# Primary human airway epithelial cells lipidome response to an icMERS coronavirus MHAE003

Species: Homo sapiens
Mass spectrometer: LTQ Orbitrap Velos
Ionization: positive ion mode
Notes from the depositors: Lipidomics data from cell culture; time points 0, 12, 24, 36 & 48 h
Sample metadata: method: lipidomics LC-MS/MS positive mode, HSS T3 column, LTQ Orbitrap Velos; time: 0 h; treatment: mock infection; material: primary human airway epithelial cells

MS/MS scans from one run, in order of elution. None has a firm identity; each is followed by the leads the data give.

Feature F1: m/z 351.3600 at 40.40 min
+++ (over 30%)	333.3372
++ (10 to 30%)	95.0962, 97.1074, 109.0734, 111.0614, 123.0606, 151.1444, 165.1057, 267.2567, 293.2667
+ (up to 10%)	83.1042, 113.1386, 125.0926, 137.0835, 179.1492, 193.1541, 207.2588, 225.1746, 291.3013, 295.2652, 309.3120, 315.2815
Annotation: Tentative composition C24H47O+. A better scan would help confirm this. Much of the strong signal is not assigned to this ion.

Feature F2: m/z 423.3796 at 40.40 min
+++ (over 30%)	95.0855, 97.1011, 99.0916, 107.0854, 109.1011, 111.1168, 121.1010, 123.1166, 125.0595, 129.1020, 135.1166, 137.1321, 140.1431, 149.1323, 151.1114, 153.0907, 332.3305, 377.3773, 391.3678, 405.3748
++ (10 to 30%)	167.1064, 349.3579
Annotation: Low-mass fragments fit 149.1323 C11H17+, 140.1431 C9H18N+, 137.1321 C10H17+, 135.1166 C10H15+, 123.1166 C9H15+, 121.1010 C9H13+, 111.1168 C8H15+, 109.1011 C8H13+, 107.0854 C8H11+, 99.0916 C5H11N2+, 97.1011 C7H13+, 95.0855 C7H11+.

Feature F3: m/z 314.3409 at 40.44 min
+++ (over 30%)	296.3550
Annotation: Tentative composition C20H44NO+. A better scan would help confirm this. Much of the strong signal is not assigned to this ion.

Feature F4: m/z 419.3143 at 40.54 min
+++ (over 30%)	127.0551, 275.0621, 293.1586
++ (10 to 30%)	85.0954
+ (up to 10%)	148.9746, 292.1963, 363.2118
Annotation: Composition C26H43O4+; not identified further. A better scan would help confirm this. Much of the strong signal is not assigned to this ion.

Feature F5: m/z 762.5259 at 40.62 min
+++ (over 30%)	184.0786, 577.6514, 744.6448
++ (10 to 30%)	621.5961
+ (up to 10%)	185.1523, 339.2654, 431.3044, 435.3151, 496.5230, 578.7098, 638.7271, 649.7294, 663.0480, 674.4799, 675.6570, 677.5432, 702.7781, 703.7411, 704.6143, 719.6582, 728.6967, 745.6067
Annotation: Tentative composition C40H77NO10P+. Much of the strong signal is not assigned to this ion.

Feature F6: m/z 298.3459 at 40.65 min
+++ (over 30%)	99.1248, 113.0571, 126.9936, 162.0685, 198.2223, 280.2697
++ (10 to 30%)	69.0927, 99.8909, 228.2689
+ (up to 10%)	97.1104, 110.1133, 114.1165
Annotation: Tentative composition C20H44N+.

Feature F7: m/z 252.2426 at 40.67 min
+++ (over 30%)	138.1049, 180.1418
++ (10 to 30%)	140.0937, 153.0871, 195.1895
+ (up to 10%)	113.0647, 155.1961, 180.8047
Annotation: Composition C15H30N3+; not identified further. A better scan would help confirm this. Much of the strong signal is not assigned to this ion.

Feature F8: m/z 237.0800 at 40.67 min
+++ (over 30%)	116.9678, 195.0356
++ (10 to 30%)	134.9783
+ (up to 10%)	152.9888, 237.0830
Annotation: Reads as calcium adduct ion (CaC8H21O3S+).

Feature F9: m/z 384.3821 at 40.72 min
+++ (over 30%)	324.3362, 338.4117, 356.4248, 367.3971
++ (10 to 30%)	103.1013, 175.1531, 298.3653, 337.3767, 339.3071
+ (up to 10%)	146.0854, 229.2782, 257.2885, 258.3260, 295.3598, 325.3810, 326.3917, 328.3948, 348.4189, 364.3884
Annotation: Tentative composition C24H50NO2+. Much of the strong signal is not assigned to this ion.

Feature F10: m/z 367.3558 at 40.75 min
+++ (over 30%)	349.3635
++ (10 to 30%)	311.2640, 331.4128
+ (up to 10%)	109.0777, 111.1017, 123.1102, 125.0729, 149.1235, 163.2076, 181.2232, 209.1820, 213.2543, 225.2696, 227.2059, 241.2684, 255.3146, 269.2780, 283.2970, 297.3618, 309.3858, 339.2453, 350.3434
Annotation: Tentative composition C24H47O2+. Much of the strong signal is not assigned to this ion.

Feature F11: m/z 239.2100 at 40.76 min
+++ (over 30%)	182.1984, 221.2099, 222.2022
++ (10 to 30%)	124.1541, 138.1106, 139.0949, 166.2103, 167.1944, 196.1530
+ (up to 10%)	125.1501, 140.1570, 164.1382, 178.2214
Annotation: Composition C14H27N2O+; not identified further. A better scan would help confirm this. Much of the strong signal is not assigned to this ion.

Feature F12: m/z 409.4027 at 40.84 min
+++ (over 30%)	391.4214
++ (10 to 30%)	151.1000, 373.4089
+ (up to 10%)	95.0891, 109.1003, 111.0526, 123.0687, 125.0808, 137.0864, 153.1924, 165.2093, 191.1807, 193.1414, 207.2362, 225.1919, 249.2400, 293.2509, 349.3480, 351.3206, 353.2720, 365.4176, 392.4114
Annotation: Composition C27H53O2+; not identified further. A better scan would help confirm this. Much of the strong signal is not assigned to this ion.

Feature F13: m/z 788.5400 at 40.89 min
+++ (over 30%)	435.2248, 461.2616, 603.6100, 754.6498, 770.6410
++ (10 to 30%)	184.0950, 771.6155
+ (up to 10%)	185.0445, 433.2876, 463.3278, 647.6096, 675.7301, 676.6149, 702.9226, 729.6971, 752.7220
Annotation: Tentative composition C42H79NO10P+.

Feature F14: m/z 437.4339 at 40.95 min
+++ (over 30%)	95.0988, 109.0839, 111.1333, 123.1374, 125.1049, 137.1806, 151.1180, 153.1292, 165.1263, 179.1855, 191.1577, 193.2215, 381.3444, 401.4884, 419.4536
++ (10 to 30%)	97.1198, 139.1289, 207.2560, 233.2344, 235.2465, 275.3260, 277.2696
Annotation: Composition C29H57O2+; not identified further. A better scan would help confirm this. Much of the strong signal is not assigned to this ion.

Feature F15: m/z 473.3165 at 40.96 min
+++ (over 30%)	361.1918 [C21H30O3P+]
++ (10 to 30%)	305.1296 [C17H22O3P+], 417.2541 [C25H38O3P+ loss of C4H8]
Annotation: Ion C29H46O3P+, likely [M+H]+ of C29H45O3P; structure open. Class: Benzene and substituted derivatives.
Candidates for C29H45O3P [M+H]+, with the chance of each: bis(2,4-ditert-butylphenyl) methyl phosphite, COP(Oc1ccc(C(C)(C)C)cc1C(C)(C)C)Oc1ccc(C(C)(C)C)cc1C(C)(C)C (0.30); CC(C)(C)c1ccc(OP(C)(=O)Oc2ccc(C(C)(C)C)cc2C(C)(C)C)c(C(C)(C)C)c1 (0.16); something else (0.54)
